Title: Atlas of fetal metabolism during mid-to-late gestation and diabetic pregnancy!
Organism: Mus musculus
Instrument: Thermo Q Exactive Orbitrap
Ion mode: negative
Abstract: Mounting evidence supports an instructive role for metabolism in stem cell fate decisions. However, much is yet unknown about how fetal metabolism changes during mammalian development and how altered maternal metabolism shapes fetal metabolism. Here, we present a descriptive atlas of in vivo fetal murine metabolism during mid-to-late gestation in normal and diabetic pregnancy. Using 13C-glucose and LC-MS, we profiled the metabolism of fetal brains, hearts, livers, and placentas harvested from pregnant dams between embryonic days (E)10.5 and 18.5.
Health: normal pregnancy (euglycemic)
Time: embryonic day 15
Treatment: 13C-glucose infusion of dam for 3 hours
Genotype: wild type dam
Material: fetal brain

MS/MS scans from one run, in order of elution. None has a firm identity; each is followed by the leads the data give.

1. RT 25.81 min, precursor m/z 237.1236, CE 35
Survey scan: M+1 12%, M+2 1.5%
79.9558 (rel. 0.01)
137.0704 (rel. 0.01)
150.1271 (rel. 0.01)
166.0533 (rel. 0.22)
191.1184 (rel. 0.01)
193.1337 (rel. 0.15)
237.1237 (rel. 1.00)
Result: Best ion formula, uncertain: C12H17N2O3-. A better scan would help confirm this.

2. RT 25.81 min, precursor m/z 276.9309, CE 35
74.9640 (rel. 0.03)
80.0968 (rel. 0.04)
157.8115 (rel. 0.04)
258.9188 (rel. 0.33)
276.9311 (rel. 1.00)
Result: Reads as inorganic or metal-containing ion.

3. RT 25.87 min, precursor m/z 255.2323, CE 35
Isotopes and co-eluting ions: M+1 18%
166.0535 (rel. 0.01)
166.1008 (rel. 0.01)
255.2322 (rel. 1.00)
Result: Composition C16H31O2-; not identified further. A better scan would help confirm this.

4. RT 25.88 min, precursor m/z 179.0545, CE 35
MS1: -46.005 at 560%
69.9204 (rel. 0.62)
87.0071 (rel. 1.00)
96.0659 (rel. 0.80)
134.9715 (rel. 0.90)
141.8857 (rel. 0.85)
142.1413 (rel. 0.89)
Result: Best ion formula, uncertain: C6H11O6-. Another ion of the same compound would help confirm this. Some main peaks are unassigned, so the spectrum may be mixed.

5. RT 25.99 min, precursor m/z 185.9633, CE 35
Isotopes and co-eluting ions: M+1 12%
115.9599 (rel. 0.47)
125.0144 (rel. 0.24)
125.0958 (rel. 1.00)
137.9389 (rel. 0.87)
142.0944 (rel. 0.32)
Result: Reads as inorganic or metal-containing ion. A better scan would help confirm this.

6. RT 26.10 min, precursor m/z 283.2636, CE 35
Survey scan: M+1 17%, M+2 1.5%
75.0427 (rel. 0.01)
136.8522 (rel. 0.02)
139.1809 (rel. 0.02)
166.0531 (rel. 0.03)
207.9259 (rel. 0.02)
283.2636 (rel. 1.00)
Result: Best ion formula, uncertain: C18H35O2-.

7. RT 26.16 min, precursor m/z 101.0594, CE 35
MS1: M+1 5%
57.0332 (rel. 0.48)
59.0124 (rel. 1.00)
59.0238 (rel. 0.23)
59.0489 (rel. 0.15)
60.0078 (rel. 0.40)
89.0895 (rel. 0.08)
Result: Precursor loses C2H2O to 59.0489, C3H6 to 59.0124. No formula scored well. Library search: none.

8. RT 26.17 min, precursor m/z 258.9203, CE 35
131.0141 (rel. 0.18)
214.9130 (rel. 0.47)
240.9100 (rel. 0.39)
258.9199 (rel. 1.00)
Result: Reads as inorganic or metal-containing ion. A better scan would help confirm this.

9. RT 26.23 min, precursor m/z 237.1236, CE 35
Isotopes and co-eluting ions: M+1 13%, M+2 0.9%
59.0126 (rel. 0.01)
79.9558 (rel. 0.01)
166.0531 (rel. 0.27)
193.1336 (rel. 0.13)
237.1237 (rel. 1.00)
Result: Best ion formula, uncertain: C12H17N2O3-. A better scan would help confirm this.

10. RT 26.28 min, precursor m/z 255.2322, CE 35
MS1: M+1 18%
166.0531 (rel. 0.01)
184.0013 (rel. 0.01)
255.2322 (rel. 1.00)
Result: Best ion formula, uncertain: C16H31O2-. A better scan would help confirm this.

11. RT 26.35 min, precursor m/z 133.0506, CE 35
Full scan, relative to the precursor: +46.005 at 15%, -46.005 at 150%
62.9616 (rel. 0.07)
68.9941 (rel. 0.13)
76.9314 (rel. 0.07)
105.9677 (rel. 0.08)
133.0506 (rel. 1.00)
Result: Best ion formula, uncertain: C5H9O4-.

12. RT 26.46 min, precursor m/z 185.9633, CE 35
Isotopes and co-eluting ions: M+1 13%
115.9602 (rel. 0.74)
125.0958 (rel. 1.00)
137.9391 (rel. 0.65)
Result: Reads as inorganic or metal-containing ion. A better scan would help confirm this.

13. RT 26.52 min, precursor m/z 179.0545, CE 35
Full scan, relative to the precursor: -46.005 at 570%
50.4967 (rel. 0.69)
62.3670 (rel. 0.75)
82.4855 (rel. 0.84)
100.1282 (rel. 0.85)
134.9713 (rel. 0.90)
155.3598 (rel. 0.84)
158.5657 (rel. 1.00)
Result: Best ion formula, uncertain: C6H11O6-. Another ion of the same compound would help confirm this. Some main peaks are unassigned, so the spectrum may be mixed.

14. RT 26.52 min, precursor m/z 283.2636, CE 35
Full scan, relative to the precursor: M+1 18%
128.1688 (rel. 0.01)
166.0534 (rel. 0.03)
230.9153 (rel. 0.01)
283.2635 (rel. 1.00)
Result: Composition C18H35O2-; not identified further.

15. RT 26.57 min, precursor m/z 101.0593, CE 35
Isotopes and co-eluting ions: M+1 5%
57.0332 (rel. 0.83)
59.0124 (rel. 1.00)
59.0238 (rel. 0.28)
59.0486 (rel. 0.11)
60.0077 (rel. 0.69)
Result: Precursor loses C2H2O to 59.0486, C3H6 to 59.0124. No formula scored well. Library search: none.

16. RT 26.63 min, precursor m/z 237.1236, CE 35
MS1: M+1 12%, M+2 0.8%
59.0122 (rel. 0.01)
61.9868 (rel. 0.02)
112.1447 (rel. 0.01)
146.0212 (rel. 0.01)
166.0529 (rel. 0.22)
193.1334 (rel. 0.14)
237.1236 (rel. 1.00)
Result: Best ion formula, uncertain: C12H17N2O3-. A better scan would help confirm this.

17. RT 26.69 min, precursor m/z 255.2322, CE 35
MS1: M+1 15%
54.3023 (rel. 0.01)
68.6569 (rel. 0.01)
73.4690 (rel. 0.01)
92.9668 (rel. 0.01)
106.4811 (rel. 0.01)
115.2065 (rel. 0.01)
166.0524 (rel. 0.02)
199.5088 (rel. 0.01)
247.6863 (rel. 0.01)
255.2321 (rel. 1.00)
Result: Composition C16H31O2-; not identified further. A better scan would help confirm this.

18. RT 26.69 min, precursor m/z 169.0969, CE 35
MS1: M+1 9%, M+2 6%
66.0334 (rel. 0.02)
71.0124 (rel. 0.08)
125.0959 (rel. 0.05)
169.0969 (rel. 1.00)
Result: Best ion formula, uncertain: C8H13N2O2-. The call may need more than this one scan.

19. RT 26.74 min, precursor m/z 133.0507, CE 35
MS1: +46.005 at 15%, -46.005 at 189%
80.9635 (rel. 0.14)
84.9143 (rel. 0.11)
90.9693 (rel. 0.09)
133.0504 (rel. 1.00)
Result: Best ion formula, uncertain: C5H9O4-.

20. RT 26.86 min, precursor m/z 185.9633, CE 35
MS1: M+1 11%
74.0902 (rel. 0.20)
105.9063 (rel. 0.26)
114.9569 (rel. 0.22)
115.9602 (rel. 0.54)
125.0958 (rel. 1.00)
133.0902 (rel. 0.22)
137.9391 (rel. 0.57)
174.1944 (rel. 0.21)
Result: Reads as inorganic or metal-containing ion.

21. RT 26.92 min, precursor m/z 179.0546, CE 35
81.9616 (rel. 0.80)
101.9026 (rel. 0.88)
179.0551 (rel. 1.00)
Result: Best ion formula, uncertain: C6H11O6-. Another ion of the same compound would help confirm this. The spectrum may be mixed.

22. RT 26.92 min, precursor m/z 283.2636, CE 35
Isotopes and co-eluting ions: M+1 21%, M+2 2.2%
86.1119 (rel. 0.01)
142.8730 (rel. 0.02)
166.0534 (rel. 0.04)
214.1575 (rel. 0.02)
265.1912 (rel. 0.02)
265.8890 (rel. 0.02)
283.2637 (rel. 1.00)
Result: Best ion formula, uncertain: C18H35O2-.

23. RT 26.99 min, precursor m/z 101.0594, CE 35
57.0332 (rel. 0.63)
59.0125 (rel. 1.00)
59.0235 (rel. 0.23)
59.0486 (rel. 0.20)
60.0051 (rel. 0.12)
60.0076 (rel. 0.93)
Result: Precursor loses C3H6 to 59.0125. No formula scored well. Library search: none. The spectrum may be mixed.

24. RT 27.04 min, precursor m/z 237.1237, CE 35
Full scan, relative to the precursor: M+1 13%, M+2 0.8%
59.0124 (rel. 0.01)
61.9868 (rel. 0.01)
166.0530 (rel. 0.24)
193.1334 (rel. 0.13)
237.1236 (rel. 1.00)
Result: Best ion formula, uncertain: C12H17N2O3-. A better scan would help confirm this.

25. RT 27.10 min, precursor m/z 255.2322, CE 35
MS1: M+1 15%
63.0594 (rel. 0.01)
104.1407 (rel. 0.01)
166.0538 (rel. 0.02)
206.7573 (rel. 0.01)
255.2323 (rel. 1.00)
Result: Composition C16H31O2-; not identified further.

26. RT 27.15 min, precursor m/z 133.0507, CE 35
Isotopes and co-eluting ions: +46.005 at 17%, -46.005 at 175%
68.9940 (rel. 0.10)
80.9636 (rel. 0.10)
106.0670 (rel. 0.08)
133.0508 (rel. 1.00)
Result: Best ion formula, uncertain: C5H9O4-.

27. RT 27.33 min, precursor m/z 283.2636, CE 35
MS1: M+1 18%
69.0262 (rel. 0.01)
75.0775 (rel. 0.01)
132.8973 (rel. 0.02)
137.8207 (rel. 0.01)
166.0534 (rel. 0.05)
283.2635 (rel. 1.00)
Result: Composition C18H35O2-; not identified further.

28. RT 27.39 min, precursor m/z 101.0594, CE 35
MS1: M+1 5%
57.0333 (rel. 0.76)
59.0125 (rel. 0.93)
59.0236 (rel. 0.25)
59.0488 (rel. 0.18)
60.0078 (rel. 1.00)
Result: Precursor loses C2H2O to 59.0488, C3H6 to 59.0125. No formula scored well. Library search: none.

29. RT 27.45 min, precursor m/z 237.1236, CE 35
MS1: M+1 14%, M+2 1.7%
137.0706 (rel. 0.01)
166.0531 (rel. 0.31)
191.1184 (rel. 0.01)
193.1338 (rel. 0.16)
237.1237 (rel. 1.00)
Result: Best ion formula, uncertain: C12H17N2O3-. A better scan would help confirm this.
